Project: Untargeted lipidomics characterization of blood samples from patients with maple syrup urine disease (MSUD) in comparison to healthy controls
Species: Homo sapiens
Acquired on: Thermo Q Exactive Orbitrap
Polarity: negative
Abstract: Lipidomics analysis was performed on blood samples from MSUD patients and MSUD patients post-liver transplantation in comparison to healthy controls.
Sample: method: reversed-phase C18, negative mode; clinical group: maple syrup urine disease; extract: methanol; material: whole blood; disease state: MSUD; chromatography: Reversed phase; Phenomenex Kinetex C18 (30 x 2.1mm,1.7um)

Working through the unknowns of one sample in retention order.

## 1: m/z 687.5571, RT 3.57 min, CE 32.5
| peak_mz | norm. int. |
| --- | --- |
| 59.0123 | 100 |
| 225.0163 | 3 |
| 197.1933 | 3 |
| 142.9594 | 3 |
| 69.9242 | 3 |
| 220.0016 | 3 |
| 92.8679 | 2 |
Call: Ion formula probably C43H75O6-. Much of the strong signal is not assigned to this ion.

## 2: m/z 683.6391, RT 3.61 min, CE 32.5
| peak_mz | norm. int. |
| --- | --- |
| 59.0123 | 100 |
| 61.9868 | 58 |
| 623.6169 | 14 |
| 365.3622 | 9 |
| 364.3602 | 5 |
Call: The ion is C42H84NO5-. The selected precursor is its M+1 isotope peak. The spectrum may be mixed.

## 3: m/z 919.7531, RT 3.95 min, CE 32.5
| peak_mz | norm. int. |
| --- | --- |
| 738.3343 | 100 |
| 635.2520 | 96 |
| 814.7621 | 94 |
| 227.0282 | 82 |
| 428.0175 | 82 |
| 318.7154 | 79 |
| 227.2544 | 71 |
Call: Ion formula probably C57H104ClO6-. Much of the strong signal is not assigned to this ion.
